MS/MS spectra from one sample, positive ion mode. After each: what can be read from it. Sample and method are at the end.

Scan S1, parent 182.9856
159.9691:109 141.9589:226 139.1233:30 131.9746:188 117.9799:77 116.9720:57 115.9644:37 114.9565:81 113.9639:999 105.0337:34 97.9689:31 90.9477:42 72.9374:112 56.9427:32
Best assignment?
Likely inorganic or metal-containing ion. It comes off at 395 s.

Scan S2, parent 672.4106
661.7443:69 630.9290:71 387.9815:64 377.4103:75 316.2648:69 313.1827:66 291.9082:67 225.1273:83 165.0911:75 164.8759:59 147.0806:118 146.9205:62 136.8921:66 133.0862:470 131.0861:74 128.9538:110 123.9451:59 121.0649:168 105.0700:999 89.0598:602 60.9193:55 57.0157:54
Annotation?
Candidate ion formulas, none certain: C38H58NO9+, score 0.60. If right, neutral C38H57NO9, [M+H]+. Under C38H58NO9+: peaks explained: 316.2648 C21H34NO+, 225.1273 C16H17O+, 165.0911 C10H13O2+, 147.0806 C10H11O+, 131.0861 C10H11+, 121.0649 C8H9O+, 105.0700 C8H9+. It comes off at 397 s.

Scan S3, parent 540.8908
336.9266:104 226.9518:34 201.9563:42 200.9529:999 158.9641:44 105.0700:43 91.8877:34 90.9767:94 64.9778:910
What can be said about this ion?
Likely inorganic or metal-containing ion. It comes off at 404 s.

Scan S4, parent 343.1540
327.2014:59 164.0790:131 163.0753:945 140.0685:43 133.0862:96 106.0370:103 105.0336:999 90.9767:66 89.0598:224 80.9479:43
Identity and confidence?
[M+H]+ of C20H22O5; best candidate, uncertain: Di(propylene glycol) dibenzoate, CC(COCC(C)OC(=O)c1ccccc1)OC(=O)c1ccccc1. It comes off at 395 s.
Assigned peaks: m/z 105.0336 C7H5O+ | m/z 163.0753 C10H11O2+ (C10H12O3 lost)
Ranked candidates for C20H22O5 [M+H]+: Di(propylene glycol) dibenzoate, CC(COCC(C)OC(=O)c1ccccc1)OC(=O)c1ccccc1 (0.59) | 2-(2-benzoyloxypropoxy)propyl benzoate, CC(COC(=O)c1ccccc1)OCC(C)OC(=O)c1ccccc1 (0.11) | 3-(3-benzoyloxypropoxy)propyl benzoate, O=C(OCCCOCCCOC(=O)c1ccccc1)c1ccccc1 (0.10) | 2-(1-benzoyloxypropan-2-yloxy)propyl benzoate, CC(COC(=O)c1ccccc1)OC(C)COC(=O)c1ccccc1 (0.09) | none of these (0.11)

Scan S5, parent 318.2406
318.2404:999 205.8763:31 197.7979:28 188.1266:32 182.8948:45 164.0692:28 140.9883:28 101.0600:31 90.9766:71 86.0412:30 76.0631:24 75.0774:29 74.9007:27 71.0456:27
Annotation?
Composition C18H33NNaO2+; not identified further. This ion alone may not settle the call. It comes off at 394 s.

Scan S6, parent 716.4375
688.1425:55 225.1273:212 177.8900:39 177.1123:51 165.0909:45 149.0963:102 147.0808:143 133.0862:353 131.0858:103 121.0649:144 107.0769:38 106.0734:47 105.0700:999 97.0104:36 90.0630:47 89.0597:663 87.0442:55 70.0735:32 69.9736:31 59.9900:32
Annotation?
Best ion formula, uncertain: C40H62NO10+. It comes off at 395 s.
Assigned peaks: m/z 87.0442 C4H7O2+ | m/z 105.0700 C8H9+ | m/z 121.0649 C8H9O+ | m/z 131.0858 C10H11+ | m/z 147.0808 C10H11O+ | m/z 149.0963 C10H13O+ | m/z 165.0909 C10H13O2+ | m/z 225.1273 C16H17O+

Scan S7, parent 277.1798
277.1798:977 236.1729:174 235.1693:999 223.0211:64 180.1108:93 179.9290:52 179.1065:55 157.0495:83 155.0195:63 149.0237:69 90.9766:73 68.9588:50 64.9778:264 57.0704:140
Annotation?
Best ion formula, uncertain: C17H25O3+. It comes off at 396 s.
Assigned peaks: m/z 57.0704 C4H9+ | m/z 149.0237 C8H5O3+ (C9H20 lost) | m/z 179.1065 C11H15O2+ (C6H10O lost) | m/z 235.1693 C15H23O2+ (C2H2O lost) | m/z 277.1798 C17H25O3+ precursor
Ranked candidates for C17H24O3 [M+H]+: (2,6-ditert-butyl-4-formylphenyl) acetate, CC(=O)Oc1c(C(C)(C)C)cc(C=O)cc1C(C)(C)C (0.43) | (2,4-ditert-butyl-6-formylphenyl) acetate, CC(=O)Oc1c(C=O)cc(C(C)(C)C)cc1C(C)(C)C (0.05) | none of these (0.52)

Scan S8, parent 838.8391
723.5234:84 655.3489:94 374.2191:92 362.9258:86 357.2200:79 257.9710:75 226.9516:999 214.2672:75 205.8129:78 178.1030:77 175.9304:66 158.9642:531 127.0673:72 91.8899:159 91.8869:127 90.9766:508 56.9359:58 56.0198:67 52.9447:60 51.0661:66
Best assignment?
Reads as salt cluster ion (C12H12O24Na13+). This scan alone may not settle the call. It comes off at 399 s.

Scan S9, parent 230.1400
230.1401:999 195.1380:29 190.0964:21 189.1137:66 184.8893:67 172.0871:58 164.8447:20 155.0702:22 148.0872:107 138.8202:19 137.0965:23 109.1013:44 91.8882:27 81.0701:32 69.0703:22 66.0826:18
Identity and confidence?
Composition C12H16N5+; not identified further. This scan alone may not settle the call. It comes off at 396 s.
Assigned peaks: m/z 69.0703 C5H9+ (C7H7N5 lost) | m/z 81.0701 C6H9+ (C6H7N5 lost) | m/z 109.1013 C8H13+ (C4H3N5 lost) | m/z 148.0872 C8H10N3+ (C4H6N2 lost) | m/z 172.0871 C10H10N3+ (C2H6N2 lost) | m/z 189.1137 C10H13N4+ (C2H3N lost) | m/z 230.1401 C12H16N5+ precursor

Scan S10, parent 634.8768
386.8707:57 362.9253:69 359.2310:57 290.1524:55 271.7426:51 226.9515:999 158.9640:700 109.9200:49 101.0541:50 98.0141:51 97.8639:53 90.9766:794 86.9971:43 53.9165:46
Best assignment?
Likely inorganic or metal-containing ion. It comes off at 396 s.

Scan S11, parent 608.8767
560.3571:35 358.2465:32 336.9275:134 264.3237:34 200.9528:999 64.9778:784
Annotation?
Likely inorganic or metal-containing ion. It comes off at 392 s.

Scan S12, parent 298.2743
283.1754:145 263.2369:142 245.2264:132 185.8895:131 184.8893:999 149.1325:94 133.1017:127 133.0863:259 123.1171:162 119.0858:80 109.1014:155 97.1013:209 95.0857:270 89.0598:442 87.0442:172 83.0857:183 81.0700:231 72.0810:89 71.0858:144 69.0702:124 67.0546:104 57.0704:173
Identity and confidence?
Composition C18H36NO2+; not identified further. It comes off at 403 s.
Assigned peaks: m/z 57.0704 C4H9+ | m/z 67.0546 C5H7+ | m/z 69.0702 C5H9+ | m/z 71.0858 C5H11+ | m/z 81.0700 C6H9+ | m/z 83.0857 C6H11+ | m/z 87.0442 C4H7O2+ | m/z 95.0857 C7H11+ | m/z 97.1013 C7H13+ | m/z 109.1014 C8H13+ (C10H23NO2 lost) | m/z 119.0858 C9H11+ (C9H25NO2 lost) | m/z 123.1171 C9H15+ (C9H21NO2 lost) | m/z 133.1017 C10H13+ (C8H23NO2 lost) | m/z 149.1325 C11H17+ (C7H19NO2 lost) | m/z 245.2264 C18H29+ (2 H2O + NH3 lost) | m/z 263.2369 C18H31O+ (H2O + NH3 lost)

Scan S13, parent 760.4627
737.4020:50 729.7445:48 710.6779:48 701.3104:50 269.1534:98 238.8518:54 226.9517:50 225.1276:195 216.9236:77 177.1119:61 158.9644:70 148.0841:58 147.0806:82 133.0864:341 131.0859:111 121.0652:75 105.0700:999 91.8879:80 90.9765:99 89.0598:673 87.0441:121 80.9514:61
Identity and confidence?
Small ions: 133.0864 C6H13O3+, 131.0859 C10H11+, 121.0652 C8H9O+, 105.0700 C8H9+, 89.0598 C4H9O2+, 87.0441 C4H7O2+. Possible markers: 133.0864 (polyethylene glycol unit), 89.0598 (polyethylene glycol unit). It comes off at 393 s.

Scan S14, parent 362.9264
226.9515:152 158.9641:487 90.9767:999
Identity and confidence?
Reads as salt cluster ion (C5H5O10Na6+). It comes off at 400 s.

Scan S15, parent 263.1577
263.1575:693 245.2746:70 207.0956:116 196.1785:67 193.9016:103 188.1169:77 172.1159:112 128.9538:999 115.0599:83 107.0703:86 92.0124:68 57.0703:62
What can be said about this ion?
Neutral losses: C4H8 to 207.0956. Small ions: 107.0703 C4H11O3+, 57.0703 C4H9+. It comes off at 394 s.

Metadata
Acquired on: Q Exactive
Study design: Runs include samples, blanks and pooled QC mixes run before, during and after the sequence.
Title: Laboratory UC Berkeley Metabolomics
Tags: metabolomics, LC/MS
